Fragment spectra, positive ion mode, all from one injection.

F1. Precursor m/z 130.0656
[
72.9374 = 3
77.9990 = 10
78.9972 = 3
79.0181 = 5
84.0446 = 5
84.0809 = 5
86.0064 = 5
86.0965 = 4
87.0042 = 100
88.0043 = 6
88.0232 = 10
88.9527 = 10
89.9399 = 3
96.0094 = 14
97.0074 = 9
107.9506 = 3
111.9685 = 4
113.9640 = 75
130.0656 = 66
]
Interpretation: Tentative composition C9H8N+. This spectrum alone may not be enough to confirm it. Some main peaks are unassigned, so the spectrum may be mixed. Elutes at 3.3 min.

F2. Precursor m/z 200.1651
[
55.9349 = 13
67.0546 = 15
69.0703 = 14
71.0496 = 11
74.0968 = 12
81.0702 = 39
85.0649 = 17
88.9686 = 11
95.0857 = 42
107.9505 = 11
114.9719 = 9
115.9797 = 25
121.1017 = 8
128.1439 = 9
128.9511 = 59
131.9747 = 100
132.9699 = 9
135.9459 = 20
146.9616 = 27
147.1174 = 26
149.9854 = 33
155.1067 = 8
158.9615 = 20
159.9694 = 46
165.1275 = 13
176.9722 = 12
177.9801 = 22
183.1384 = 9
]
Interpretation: Tentative composition C11H22NO2+. A better scan would help confirm this. Some main peaks are unassigned, so the spectrum may be mixed. Elutes at 3.4 min.

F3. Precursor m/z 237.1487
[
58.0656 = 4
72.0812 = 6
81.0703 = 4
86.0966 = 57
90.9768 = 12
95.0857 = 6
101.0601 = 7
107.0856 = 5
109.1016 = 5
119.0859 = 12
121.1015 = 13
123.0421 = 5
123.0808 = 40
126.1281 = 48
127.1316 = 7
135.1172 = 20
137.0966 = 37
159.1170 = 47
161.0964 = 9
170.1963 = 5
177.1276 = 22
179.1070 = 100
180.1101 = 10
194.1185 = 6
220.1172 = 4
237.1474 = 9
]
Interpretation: Neutral losses: C2H4O2 to 177.1276. Low-mass fragments fit 159.1170 C12H15+, 137.0966 C9H13O+, 135.1172 C10H15+, 126.1281 C8H16N+, 123.0808 C8H11O+, 121.1015 C9H13+, 119.0859 C9H11+, 101.0601 C5H9O2+, 95.0857 C7H11+, 86.0966 C5H12N+, 72.0812 C4H10N+. Often a marker: 86.0966 (leucine or isoleucine immonium); isomers are possible. Elutes at 3.6 min.

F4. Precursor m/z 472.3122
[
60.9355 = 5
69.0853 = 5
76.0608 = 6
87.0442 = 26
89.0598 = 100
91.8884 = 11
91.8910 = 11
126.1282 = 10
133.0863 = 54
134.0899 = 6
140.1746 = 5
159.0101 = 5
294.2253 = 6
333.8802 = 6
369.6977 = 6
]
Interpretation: Formula candidates: C21H46NO10+ 0.65. Under C21H46NO10+: fragment formulas: 133.0863 C6H13O3+, 89.0598 C4H9O2+, 87.0442 C4H7O2+. Elutes at 3.3 min.

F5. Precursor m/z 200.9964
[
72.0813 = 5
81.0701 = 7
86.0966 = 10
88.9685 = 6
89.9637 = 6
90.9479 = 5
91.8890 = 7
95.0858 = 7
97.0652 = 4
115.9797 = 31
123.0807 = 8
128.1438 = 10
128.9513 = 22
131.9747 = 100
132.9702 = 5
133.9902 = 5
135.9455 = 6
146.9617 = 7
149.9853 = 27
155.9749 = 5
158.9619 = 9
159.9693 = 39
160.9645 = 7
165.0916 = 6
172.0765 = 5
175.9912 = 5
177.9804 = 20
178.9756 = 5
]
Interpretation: Reads as inorganic or metal-containing ion. Confidence 0.80. Elutes at 3.3 min.

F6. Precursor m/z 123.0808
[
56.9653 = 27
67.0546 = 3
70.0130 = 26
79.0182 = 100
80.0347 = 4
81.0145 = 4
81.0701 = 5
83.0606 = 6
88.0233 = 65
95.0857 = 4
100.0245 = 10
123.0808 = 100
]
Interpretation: Likely formula C8H10O ([M+H]+, ion C8H11O+). Elutes at 3.4 min.

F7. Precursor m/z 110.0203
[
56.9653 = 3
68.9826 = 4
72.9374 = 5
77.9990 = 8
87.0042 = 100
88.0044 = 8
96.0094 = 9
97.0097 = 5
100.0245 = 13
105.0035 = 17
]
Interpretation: Likely magnesium adduct ion: MgC2H4N3O+. Confidence 0.91. Elutes at 3.4 min.

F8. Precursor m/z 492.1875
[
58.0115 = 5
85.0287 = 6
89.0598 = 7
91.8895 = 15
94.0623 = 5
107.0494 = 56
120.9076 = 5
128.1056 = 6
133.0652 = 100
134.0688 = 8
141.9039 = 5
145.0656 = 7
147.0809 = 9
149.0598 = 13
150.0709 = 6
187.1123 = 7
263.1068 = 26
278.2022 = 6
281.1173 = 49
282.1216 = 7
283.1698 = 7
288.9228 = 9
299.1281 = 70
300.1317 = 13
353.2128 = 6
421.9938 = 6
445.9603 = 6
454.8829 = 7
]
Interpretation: Tentatively Enterolactone 3''-glucuronide, O=C1OCC(Cc2cccc(OC3OC(C(=O)O)C(O)C(O)C3O)c2)C1Cc1cccc(O)c1 or a related isomer (C24H26O10, [M+NH4]+). Confidence 0.51. Elutes at 3.2 min.
Annotated peaks: m/z 299.1281 C18H19O4+; m/z 283.1698 C19H23O2+; m/z 281.1173 C18H17O3+; m/z 263.1068 C18H15O2+; m/z 187.1123 C13H15O+; m/z 149.0598 C9H9O2+; m/z 147.0809 C10H11O+; m/z 145.0656 C10H9O+; m/z 133.0652 C9H9O+; m/z 107.0494 C7H7O+; m/z 89.0598 C4H9O2+; m/z 85.0287 C4H5O2+
Ranked candidates for C24H26O10 [M+NH4]+: Enterolactone 3''-glucuronide, O=C1OCC(Cc2cccc(OC3OC(C(=O)O)C(O)C(O)C3O)c2)C1Cc1cccc(O)c1 0.26; Enterolactone 3'-glucuronide, O=C1OCC(Cc2cccc(O)c2)C1Cc1cccc(OC2OC(C(=O)O)C(O)C(O)C2O)c1 0.24; not listed 0.50

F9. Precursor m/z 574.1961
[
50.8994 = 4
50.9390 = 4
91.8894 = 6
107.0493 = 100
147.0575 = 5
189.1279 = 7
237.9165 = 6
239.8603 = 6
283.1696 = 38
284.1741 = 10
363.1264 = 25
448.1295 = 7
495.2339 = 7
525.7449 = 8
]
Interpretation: Low-mass fragments fit 107.0493 C7H7O+. Formula candidates: C29H33KN3O7+ 0.13. Elutes at 3.2 min.

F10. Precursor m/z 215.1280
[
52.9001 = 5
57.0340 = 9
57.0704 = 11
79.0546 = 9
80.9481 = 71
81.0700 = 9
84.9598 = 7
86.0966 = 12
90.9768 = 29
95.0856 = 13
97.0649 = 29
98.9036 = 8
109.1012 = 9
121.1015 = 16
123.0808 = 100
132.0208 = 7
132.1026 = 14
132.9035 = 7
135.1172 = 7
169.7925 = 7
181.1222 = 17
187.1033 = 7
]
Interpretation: Low-mass fragments fit 135.1172 C10H15+, 123.0808 C8H11O+, 121.1015 C9H13+, 109.1012 C8H13+, 97.0649 C6H9O+, 95.0856 C7H11+, 86.0966 C5H12N+, 81.0700 C6H9+, 79.0546 C6H7+, 57.0704 C4H9+, 57.0340 C3H5O+. Elutes at 3.4 min.

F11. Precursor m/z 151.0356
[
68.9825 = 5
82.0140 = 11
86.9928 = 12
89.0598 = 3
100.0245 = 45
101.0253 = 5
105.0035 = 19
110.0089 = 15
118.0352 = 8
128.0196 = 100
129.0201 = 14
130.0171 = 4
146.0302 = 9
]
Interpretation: Likely magnesium adduct ion: MgC5H7N2O2+. Confidence 0.79. Elutes at 3.5 min.

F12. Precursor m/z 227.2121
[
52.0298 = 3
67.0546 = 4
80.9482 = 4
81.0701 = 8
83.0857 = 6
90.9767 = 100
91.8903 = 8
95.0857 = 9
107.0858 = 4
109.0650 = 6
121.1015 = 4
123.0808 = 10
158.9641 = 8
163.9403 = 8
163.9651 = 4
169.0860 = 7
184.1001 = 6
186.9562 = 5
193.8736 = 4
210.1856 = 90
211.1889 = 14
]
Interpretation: Tentative composition C13H27N2O+. Some main peaks are unassigned, so the spectrum may be mixed. Elutes at 3.3 min.

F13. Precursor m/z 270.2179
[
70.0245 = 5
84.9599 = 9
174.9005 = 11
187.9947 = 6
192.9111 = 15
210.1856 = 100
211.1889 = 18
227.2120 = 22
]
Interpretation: Neutral losses: HNCO to 227.2120. Formula candidates: C14H28N3O2+ 0.19. Elutes at 3.2 min.

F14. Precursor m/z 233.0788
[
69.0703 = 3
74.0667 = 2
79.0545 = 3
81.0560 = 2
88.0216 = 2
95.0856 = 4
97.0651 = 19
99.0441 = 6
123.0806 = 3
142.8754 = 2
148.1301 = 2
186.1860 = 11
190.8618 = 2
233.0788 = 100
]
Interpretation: Tentative composition C11H14NaO4+. A better scan would help confirm this. Confidence 0.69. Elutes at 3.2 min.
Annotated peaks: m/z 233.0788 precursor; m/z 123.0806 C8H11O+; m/z 99.0441 C5H7O2+; m/z 97.0651 C6H9O+; m/z 95.0856 C7H11+; m/z 79.0545 C6H7+; m/z 69.0703 C5H9+
Ranked candidates for C11H14O4 [M+Na]+: Dimethyl carbate, COC(=O)C1C2C=CC(C2)C1C(=O)OC 0.32; not listed 0.68

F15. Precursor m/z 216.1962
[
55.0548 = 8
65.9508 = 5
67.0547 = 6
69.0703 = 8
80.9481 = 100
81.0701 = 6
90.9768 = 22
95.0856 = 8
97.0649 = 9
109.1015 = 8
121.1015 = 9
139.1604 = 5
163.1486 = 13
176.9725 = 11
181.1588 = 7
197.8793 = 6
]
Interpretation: The ion is C12H26NO2+. Some main peaks are unassigned, so the spectrum may be mixed. Elutes at 3.6 min.
